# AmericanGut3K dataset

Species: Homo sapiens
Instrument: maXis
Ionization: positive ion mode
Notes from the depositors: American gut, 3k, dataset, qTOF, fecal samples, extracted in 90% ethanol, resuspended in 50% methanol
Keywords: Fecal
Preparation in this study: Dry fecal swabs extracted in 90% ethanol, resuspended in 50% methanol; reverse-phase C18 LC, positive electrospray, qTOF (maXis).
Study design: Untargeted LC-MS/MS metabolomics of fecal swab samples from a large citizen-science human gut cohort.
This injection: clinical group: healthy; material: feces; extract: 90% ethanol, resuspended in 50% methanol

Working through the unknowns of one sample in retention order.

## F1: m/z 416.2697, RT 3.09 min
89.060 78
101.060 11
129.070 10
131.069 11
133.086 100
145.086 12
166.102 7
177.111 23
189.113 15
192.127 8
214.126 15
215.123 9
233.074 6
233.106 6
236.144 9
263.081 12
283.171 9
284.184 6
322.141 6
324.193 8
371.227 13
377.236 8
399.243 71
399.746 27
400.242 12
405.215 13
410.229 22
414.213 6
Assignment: Mass differences fit NH3 to 399.243. Small ions: 145.086 C7H13O3+, 129.070 C10H9+, 101.060 C5H9O2+, 89.060 C4H9O2+. Commonly read as 89.060 (polyethylene glycol unit), though other structures fit.

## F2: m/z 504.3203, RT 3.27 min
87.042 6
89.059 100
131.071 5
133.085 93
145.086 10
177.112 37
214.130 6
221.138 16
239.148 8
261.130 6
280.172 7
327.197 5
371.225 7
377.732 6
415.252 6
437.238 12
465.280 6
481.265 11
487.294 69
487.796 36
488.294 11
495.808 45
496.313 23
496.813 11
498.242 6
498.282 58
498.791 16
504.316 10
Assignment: Mass differences fit NH3 to 487.294. Small ions: 145.086 C7H13O3+, 131.071 C6H11O3+, 89.059 C4H9O2+. Commonly read as 89.059 (polyethylene glycol unit), though other structures fit.

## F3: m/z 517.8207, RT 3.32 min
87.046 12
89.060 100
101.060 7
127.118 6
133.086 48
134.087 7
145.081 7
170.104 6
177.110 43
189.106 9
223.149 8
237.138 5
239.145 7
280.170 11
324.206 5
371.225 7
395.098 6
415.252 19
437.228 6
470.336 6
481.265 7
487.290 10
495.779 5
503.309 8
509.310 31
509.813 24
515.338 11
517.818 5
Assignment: Small ions: 101.060 C5H9O2+, 89.060 C4H9O2+. Commonly read as 89.060 (polyethylene glycol unit), though other structures fit.

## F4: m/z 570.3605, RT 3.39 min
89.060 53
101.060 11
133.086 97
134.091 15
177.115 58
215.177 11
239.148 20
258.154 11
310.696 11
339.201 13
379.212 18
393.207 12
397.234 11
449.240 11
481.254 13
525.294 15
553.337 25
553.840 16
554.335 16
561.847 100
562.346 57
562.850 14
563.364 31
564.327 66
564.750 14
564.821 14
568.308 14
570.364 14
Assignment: Small ions: 101.060 C5H9O2+, 89.060 C4H9O2+. Commonly read as 89.060 (polyethylene glycol unit), though other structures fit.

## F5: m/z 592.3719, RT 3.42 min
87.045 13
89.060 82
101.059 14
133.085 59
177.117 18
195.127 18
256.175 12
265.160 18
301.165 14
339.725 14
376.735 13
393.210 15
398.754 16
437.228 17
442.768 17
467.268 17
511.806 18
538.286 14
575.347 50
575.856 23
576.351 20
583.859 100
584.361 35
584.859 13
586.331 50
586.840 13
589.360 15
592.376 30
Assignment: Mass differences fit NH3 to 575.347. Small ions: 89.060 C4H9O2+, 87.045 C4H7O2+. Commonly read as 89.060 (polyethylene glycol unit), though other structures fit.

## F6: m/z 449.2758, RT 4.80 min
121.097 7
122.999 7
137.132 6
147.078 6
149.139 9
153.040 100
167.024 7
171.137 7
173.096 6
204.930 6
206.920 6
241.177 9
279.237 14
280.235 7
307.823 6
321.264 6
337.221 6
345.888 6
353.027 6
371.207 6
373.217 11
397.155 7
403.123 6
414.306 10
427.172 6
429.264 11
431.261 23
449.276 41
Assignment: Small ions: 149.139 C5H17N4O+, 137.132 C10H17+, 121.097 C4H13N2O2+.

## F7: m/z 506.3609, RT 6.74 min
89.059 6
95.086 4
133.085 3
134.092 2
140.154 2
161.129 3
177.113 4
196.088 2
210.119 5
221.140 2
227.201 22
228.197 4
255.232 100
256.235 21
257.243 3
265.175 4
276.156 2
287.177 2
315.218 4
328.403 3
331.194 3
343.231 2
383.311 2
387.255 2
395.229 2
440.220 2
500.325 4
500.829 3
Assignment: Ion formula probably C26H53NO6P+. Another ion of the same compound would help confirm this.
Fragment ions: 255.232 = C16H31O2+; 227.201 = C14H27O2+

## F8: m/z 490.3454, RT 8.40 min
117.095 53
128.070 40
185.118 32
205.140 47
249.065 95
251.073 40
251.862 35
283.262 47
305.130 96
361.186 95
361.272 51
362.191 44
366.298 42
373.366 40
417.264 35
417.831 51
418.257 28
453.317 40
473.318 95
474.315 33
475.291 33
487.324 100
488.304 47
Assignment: Ion formula probably C31H44N3O2+. A better scan would help confirm this.

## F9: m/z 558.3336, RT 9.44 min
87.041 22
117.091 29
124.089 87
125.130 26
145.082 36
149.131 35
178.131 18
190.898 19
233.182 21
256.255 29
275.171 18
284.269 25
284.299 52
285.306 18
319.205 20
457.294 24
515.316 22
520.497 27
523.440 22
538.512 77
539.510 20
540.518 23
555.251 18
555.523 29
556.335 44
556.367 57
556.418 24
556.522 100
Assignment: Small ions: 149.131 C11H17+, 117.091 C6H13O2+.

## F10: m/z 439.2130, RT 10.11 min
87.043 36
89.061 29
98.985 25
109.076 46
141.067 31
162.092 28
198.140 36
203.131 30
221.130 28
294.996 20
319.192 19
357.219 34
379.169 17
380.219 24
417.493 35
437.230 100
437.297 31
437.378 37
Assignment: Small ions: 109.076 C6H9N2+, 87.043 C4H7O2+.
